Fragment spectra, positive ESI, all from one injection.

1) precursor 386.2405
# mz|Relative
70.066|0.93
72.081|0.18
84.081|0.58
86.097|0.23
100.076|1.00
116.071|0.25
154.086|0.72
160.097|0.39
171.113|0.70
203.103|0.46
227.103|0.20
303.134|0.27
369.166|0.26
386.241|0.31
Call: Best ion formula, uncertain: C17H32N5O5+. Confidence 0.65. RT = 145 s.
Peaks:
- 70.066 C4H8N+
- 72.081 C4H10N+
- 84.081 C5H10N+
- 86.097 C5H12N+
- 100.076 C5H10NO+
- 116.071 C5H10NO2+
- 154.086 C8H12NO2+
- 160.097 C7H14NO3+
- 171.113 C8H15N2O2+
- 203.103 C8H15N2O4+ (C9H17N3O lost)
- 227.103 C8H13N5O3+•
- 386.241 C17H32N5O5+ (precursor)

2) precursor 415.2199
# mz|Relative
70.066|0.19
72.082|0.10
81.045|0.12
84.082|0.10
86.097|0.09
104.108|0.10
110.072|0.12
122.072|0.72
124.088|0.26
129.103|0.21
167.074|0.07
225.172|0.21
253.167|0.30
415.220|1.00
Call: Losses from the precursor: C6H10O5 to 253.167. Low-mass fragments fit 129.103 C6H13N2O+, 124.088 C6H10N3+, 122.072 C6H8N3+, 110.072 C5H8N3+, 104.108 C5H14NO+, 86.097 C5H12N+, 84.082 C5H10N+, 81.045 C4H5N2+, 72.082 C4H10N+, 70.066 C4H8N+. Candidate ion formulas, none certain: C18H31N4O7+ 0.17. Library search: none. RT = 147 s

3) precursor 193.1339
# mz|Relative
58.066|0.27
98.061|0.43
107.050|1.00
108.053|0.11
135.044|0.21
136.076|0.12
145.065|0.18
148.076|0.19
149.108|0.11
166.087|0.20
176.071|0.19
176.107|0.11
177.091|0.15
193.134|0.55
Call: Likely formula C11H16N2O ([M+H]+, ion C11H17N2O+). Confidence 0.81. RT = 147 s.
Peaks:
- 58.066 C3H8N+ (C8H9NO lost)
- 98.061 C5H8NO+ (C6H9N lost)
- 107.050 C7H7O+ (C4H10N2 lost)
- 136.076 C8H10NO+ (C3H7N lost)
- 148.076 C9H10NO+ (C2H7N lost)
- 149.108 C9H13N2+ (C2H4O lost)
- 176.107 C11H14NO+ (NH3 lost)
- 193.134 C11H17N2O+ (precursor)

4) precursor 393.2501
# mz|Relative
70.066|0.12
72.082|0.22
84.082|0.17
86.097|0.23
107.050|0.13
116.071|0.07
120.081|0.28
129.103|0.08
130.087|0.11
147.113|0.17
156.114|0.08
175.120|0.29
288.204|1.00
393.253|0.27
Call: Low-mass fragments fit 156.114 C7H14N3O+, 147.113 C6H15N2O2+, 130.087 C6H12NO2+, 129.103 C6H13N2O+, 120.081 C8H10N+, 116.071 C5H10NO2+, 107.050 C7H7O+, 86.097 C5H12N+, 84.082 C5H10N+, 72.082 C4H10N+, 70.066 C4H8N+. Formula: undetermined. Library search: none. RT = 147 s

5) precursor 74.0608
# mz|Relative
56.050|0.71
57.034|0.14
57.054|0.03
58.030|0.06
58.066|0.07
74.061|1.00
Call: Best ion formula, uncertain: C3H8NO+. Confidence 0.89. RT = 149 s.
Ranked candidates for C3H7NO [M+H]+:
- 2-aminoprop-2-en-1-ol, C=C(N)CO 15%
- N-Methylacetamide, CNC(C)=O 11%
- Propanamide, CCC(N)=O 9%
- 3-aminoprop-2-en-1-ol, NC=CCO 8%
- Aminoacetone, CC(=O)CN 7%
- other 50%
Peaks:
- 56.050 C3H6N+ (H2O lost)
- 57.034 C3H5O+ (NH3 lost)
- 58.030 C2H4NO+ (CH4 lost)
- 74.061 C3H8NO+ (precursor)

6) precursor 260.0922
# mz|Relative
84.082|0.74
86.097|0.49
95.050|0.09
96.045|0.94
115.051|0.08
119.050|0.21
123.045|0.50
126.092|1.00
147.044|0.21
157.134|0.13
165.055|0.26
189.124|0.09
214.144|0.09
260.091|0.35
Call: Best ion formula, uncertain: C14H14NO4+. This spectrum alone may not be enough to confirm it. RT = 152 s

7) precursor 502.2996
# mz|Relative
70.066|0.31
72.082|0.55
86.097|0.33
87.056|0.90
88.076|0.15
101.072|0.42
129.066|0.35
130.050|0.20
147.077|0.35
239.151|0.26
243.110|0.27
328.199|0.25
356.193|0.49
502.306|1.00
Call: Low-mass fragments fit 147.077 C5H11N2O3+, 130.050 C5H8NO3+, 129.066 C5H9N2O2+, 101.072 C4H9N2O+, 88.076 C4H10NO+, 87.056 C3H7N2O+, 86.097 C5H12N+, 72.082 C4H10N+, 70.066 C4H8N+. Formula: undetermined. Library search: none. RT = 153 s

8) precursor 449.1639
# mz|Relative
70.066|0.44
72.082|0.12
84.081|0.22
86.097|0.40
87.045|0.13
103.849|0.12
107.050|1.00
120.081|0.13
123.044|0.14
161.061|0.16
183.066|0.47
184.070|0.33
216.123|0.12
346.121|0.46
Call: Low-mass fragments fit 123.044 C7H7O2+, 120.081 C8H10N+, 107.050 C7H7O+, 87.045 C4H7O2+, 86.097 C5H12N+, 84.081 C5H10N+, 72.082 C4H10N+, 70.066 C4H8N+. Formula: undetermined. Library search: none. RT = 154 s

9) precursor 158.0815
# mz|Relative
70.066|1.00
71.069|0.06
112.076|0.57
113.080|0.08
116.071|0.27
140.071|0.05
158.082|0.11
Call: [M+H]+ of C7H11NO3, probably N-acetylproline, CC(=O)N1CCCC1C(=O)O. Confidence 0.81. RT = 155 s.
Ranked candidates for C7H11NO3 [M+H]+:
- N-acetylproline, CC(=O)N1CCCC1C(=O)O 81%
- other 19%
Peaks:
- 70.066 C4H8N+ pyrrolinium (proline/pyrrolidine immonium)
- 112.076 C6H10NO+ (CH2O2 lost)
- 116.071 C5H10NO2+ (C2H2O lost)
- 140.071 C7H10NO2+ (H2O lost)
- 158.082 C7H12NO3+ (precursor)

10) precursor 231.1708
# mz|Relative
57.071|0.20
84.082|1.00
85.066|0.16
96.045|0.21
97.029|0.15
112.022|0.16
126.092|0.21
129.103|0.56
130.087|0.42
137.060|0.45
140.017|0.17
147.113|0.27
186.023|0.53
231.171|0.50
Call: Likely formula C11H22N2O3 ([M+H]+, ion C11H23N2O3+). Confidence 0.84. RT = 155 s.
Ranked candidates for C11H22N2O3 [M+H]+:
- 6-amino-2-(3-methylbutanoylamino)hexanoic acid, CC(C)CC(=O)NC(CCCCN)C(=O)O 10%
- 6-amino-2-(2-methylbutanoylamino)hexanoic acid, CCC(C)C(=O)NC(CCCCN)C(=O)O 8%
- Lys-C5:0, CCCCC(=O)NC(CCCCN)C(=O)O (in silico) 8%
- 2-amino-6-(pentanoylamino)hexanoic acid, CCCCC(=O)NCCCCC(N)C(=O)O (in silico) 3%
- other 71%
Peaks:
- 57.071 C4H9+ (C7H14N2O3 lost)
- 84.082 C5H10N+ (C6H13NO3 lost)
- 85.066 C5H9O+ (C6H14N2O2 lost)
- 96.045 C5H6NO+ (C6H17NO2 lost)
- 97.029 C5H5O2+ (C6H18N2O lost)
- 126.092 C7H12NO+ (C4H11NO2 lost)
- 129.103 C6H13N2O+ (C5H10O2 lost)
- 130.087 C6H12NO2+ (C5H11NO lost)
- 147.113 C6H15N2O2+ (C5H8O lost)
- 231.171 C11H23N2O3+ (precursor)

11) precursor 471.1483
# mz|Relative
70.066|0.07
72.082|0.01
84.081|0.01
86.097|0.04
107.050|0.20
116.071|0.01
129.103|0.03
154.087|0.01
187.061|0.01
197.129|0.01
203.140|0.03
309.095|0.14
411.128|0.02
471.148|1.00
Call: Low-mass fragments fit 154.087 C8H12NO2+, 129.103 C6H13N2O+, 116.071 C5H10NO2+, 107.050 C7H7O+, 86.097 C5H12N+, 84.081 C5H10N+, 72.082 C4H10N+, 70.066 C4H8N+. Candidate ion formulas, none certain: C17H23N6O10+ 0.20. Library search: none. RT = 159 s

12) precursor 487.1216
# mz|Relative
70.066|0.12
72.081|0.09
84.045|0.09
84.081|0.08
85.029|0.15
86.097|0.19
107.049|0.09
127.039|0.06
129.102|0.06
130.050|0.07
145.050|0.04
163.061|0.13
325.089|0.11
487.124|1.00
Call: Low-mass fragments fit 107.049 C7H7O+, 86.097 C5H12N+, 85.029 C4H5O2+, 84.081 C5H10N+, 84.045 C4H6NO+, 72.081 C4H10N+, 70.066 C4H8N+. Formula: undetermined. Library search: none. RT = 160 s

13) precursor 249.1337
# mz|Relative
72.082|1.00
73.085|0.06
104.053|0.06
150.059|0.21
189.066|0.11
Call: Best ion formula, uncertain: C11H21O6+. Another ion of the same compound would help confirm this. Much of the strong signal is not assigned to this ion. RT = 161 s

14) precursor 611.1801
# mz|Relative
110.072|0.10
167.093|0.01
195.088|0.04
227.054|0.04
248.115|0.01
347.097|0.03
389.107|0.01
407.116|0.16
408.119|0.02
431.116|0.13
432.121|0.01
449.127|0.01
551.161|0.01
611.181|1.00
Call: Likely formula C22H36O18 ([M+Na]+, ion C22H36NaO18+). RT = 162 s

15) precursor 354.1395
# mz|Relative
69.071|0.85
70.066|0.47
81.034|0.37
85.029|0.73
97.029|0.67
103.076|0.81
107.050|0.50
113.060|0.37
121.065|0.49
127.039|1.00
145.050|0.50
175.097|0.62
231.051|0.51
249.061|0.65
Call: Low-mass fragments fit 145.050 C6H9O4+, 127.039 C6H7O3+, 121.065 C8H9O+, 113.060 C6H9O2+, 107.050 C7H7O+, 103.076 C5H11O2+, 97.029 C5H5O2+, 85.029 C4H5O2+, 81.034 C5H5O+, 70.066 C4H8N+, 69.071 C5H9+. Formula: undetermined. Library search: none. RT = 162 s

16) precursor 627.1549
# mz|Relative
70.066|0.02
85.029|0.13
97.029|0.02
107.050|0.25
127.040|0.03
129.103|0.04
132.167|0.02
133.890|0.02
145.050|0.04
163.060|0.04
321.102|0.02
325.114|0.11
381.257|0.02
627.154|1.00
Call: Low-mass fragments fit 129.103 C6H13N2O+, 127.040 C6H7O3+, 107.050 C7H7O+, 97.029 C5H5O2+, 85.029 C4H5O2+, 70.066 C4H8N+. Formula: undetermined. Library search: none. RT = 163 s

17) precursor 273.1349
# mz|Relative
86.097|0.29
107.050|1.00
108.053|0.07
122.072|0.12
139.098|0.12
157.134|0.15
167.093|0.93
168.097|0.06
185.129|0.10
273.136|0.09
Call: Candidate ion formulas, none certain: C14H17N4O2+ 0.63. If right, neutral C14H16N4O2, [M+H]+. If C14H17N4O2+: fragments: 167.093 C7H11N4O+, 139.098 C6H11N4+, 122.072 C6H8N3+, 107.050 C7H7O+, 86.097 C5H12N+. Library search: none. RT = 164 s

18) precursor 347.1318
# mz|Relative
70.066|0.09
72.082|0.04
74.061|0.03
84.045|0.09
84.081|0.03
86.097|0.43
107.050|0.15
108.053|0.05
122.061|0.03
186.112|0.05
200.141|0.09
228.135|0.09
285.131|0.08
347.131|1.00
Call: Low-mass fragments fit 122.061 C7H8NO+, 107.050 C7H7O+, 86.097 C5H12N+, 84.081 C5H10N+, 84.045 C4H6NO+, 74.061 C3H8NO+, 72.082 C4H10N+, 70.066 C4H8N+. Formula: undetermined. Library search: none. RT = 165 s

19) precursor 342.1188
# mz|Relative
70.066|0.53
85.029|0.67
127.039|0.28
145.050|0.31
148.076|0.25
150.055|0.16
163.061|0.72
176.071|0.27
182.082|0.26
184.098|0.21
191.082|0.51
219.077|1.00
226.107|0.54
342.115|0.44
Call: Likely formula C15H19NO8 ([M+H]+, ion C15H20NO8+). Confidence 0.85. RT = 165 s.
Peaks:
- 70.066 C4H8N+
- 85.029 C4H5O2+
- 127.039 C6H7O3+
- 145.050 C6H9O4+ (C9H11NO4 lost)
- 148.076 C9H10NO+ (C6H10O7 lost)
- 150.055 C8H8NO2+ (C7H12O6 lost)
- 163.061 C6H11O5+ (C9H9NO3 lost)
- 176.071 C10H10NO2+ (C5H10O6 lost)
- 182.082 C9H12NO3+ (C6H8O5 lost)
- 184.098 C9H14NO3+ (C6H6O5 lost)

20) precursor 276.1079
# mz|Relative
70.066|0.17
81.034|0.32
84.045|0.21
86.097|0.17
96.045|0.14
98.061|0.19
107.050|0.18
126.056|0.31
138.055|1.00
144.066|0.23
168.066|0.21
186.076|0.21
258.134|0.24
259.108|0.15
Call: [M+H-H2O]+ of C11H19NO8; a weak lead is N-Acetylmuramic Acid, CC(=O)NC1C(O)OC(CO)C(O)C1OC(C)C(=O)O or something close to it. Confidence 0.68. RT = 166 s.
Ranked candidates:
- N-Acetylmuramic Acid, CC(=O)NC1C(O)OC(CO)C(O)C1OC(C)C(=O)O as [M+H-H2O]+ 42%
- CC(O)=NC1C2OCC(O2)C(O)C1OC(C)C(=O)O as [M+H]+ 17%
- other 41%
Peaks:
- 70.066 C4H8N+
- 81.034 C5H5O+ (C6H13NO6 lost)
- 84.045 C4H6NO+ (C7H12O6 lost)
- 86.097 C5H12N+ (C6H6O7 lost)
- 96.045 C5H6NO+ (C6H12O6 lost)
- 98.061 C5H8NO+ (C6H10O6 lost)
- 107.050 C7H7O+ (C4H11NO6 lost)
- 126.056 C6H8NO2+ (C5H10O5 lost)
- 138.055 C7H8NO2+ (C4H10O5 lost)
- 144.066 C6H10NO3+ (C5H8O4 lost)
- 168.066 C8H10NO3+ (C3H8O4 lost)
- 186.076 C8H12NO4+ (C3H6O3 lost)

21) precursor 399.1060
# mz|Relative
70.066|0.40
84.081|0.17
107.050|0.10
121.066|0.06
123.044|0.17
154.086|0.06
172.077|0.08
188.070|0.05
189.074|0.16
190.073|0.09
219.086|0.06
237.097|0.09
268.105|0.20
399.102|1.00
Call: Low-mass fragments fit 123.044 C7H7O2+, 121.066 C8H9O+, 107.050 C7H7O+, 84.081 C5H10N+, 70.066 C4H8N+. Formula: undetermined. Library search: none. RT = 168 s

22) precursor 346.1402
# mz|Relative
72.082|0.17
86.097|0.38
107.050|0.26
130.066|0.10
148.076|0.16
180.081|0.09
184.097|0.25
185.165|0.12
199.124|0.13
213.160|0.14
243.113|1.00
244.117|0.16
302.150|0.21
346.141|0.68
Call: Losses from the precursor: CO2 to 302.150. Candidate ion formulas, none certain: C17H20N3O5+ 0.69. If right, neutral C17H19N3O5, [M+H]+. If C17H20N3O5+: assigned ions: 243.113 C14H15N2O2+, 199.124 C13H15N2+, 184.097 C9H14NO3+, 180.081 C13H10N+, 148.076 C9H10NO+, 130.066 C9H8N+, 107.050 C7H7O+, 86.097 C5H12N+, 72.082 C4H10N+. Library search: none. RT = 169 s

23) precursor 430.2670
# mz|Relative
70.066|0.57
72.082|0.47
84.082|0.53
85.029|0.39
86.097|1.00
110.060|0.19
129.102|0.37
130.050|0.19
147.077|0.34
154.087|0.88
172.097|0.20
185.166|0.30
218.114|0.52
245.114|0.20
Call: Low-mass fragments fit 154.087 C8H12NO2+, 147.077 C5H11N2O3+, 130.050 C5H8NO3+, 110.060 C6H8NO+, 86.097 C5H12N+, 85.029 C4H5O2+, 84.082 C5H10N+, 72.082 C4H10N+, 70.066 C4H8N+. Candidate ion formulas, none certain: C19H36N5O6+ 0.29. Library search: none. RT = 169 s

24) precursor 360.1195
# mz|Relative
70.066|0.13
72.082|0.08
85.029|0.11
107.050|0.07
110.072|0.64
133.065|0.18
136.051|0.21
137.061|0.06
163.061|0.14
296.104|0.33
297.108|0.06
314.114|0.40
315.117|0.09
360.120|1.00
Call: Likely formula C17H17N3O6 ([M+H]+, ion C17H18N3O6+). Confidence 0.87. RT = 170 s.
Peaks:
- 70.066 C4H8N+
- 72.082 C4H10N+
- 85.029 C4H5O2+
- 107.050 C7H7O+
- 110.072 C5H8N3+
- 133.065 C9H9O+
- 136.051 C6H6N3O+
- 137.061 C8H9O2+
- 163.061 C6H11O5+ (C11H7N3O lost)
- 296.104 C16H14N3O3+ (CH2O2 + H2O lost)
- 360.120 C17H18N3O6+ (precursor)

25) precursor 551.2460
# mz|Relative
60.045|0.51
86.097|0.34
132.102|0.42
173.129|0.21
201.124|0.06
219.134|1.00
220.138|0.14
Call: Low-mass fragments fit 173.129 C8H17N2O2+, 132.102 C6H14NO2+, 86.097 C5H12N+. Formula: undetermined. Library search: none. RT = 170 s

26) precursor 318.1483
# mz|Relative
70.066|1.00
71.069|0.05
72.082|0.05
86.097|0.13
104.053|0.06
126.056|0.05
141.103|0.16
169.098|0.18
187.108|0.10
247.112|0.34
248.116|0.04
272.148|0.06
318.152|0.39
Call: [M+H]+ of C13H23N3O4S; a weak lead is Ala-Pro-Met, CSCCC(NC(=O)C1CCCN1C(=O)C(C)N)C(=O)O or something close to it. Confidence 0.50. RT = 173 s.
Ranked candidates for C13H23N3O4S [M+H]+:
- Ala-Pro-Met, CSCCC(NC(=O)C1CCCN1C(=O)C(C)N)C(=O)O 42%
- other 58%
Peaks:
- 70.066 C4H8N+
- 72.082 C4H10N+
- 86.097 C5H12N+
- 104.053 C4H10NS+
- 126.056 C6H8NO2+ (C7H16N2O2S lost)
- 141.103 C7H13N2O+ (C6H11NO3S lost)
- 169.098 C8H13N2O2+ (C5H11NO2S lost)
- 187.108 C8H15N2O3+ (C5H9NOS lost)
- 247.112 C10H19N2O3S+ (C3H5NO lost)
- 318.152 C13H24N3O4S+ (precursor)

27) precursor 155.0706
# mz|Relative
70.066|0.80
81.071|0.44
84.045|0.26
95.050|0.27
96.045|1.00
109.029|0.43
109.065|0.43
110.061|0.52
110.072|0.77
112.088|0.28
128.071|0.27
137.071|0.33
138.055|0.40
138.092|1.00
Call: Losses from the precursor: CH2O2 to 109.065, C2H6O to 109.029, C2H4O2 to 95.050, C2H2O3 to 81.071. Low-mass fragments fit 110.072 C5H8N3+, 110.061 C6H8NO+, 109.065 C7H9O+, 109.029 C6H5O2+, 96.045 C5H6NO+, 95.050 C6H7O+, 84.045 C4H6NO+, 81.071 C6H9+. Formula: undetermined. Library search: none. RT = 173 s

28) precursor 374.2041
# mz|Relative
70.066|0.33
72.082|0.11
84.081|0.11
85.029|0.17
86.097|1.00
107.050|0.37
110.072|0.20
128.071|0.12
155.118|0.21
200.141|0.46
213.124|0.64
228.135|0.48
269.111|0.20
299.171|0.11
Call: Likely formula C15H27N5O6 ([M+H]+, ion C15H28N5O6+). Confidence 0.79. RT = 174 s.
Peaks:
- 70.066 C4H8N+
- 72.082 C4H10N+
- 84.081 C5H10N+
- 85.029 C4H5O2+
- 86.097 C5H12N+
- 107.050 C7H7O+
- 110.072 C5H8N3+
- 128.071 C6H10NO2+
- 155.118 C8H15N2O+
- 200.141 C9H18N3O2+ (C6H10N2O4 lost)
- 213.124 C10H17N2O3+ (C5H11N3O3 lost)
- 228.135 C10H18N3O3+ (C5H10N2O3 lost)

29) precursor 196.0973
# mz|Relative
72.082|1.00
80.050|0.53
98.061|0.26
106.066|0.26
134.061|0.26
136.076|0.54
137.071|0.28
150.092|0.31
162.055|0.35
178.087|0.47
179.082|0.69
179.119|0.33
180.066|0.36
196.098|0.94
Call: Likely formula C10H13NO3 ([M+H]+, ion C10H14NO3+). Confidence 0.74. RT = 174 s.
Ranked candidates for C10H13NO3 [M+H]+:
- N-Acetyldopamine, CC(=O)NCCc1ccc(O)c(O)c1 45%
- 8a-hydroxy-4,7-dimethyl-2,3-dihydro-1,4-benzoxazin-6-one, CC1=CC2(O)OCCN(C)C2=CC1=O 11%
- other 44%
Peaks:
- 72.082 C4H10N+ (C6H4O3 lost)
- 80.050 C5H6N+ (C5H8O3 lost)
- 98.061 C5H8NO+ (C5H6O2 lost)
- 106.066 C7H8N+ (C3H6O3 lost)
- 134.061 C8H8NO+ (C2H6O2 lost)
- 136.076 C8H10NO+ (C2H4O2 lost)
- 150.092 C9H12NO+ (CH2O2 lost)
- 162.055 C9H8NO2+ (CH6O lost)
- 178.087 C10H12NO2+ (H2O lost)
- 180.066 C9H10NO3+ (CH4 lost)
- 196.098 C10H14NO3+ (precursor)

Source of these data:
Sample origin: Cyrtopodium glutiniferum
MS platform: Q Exactive Plus
Preparation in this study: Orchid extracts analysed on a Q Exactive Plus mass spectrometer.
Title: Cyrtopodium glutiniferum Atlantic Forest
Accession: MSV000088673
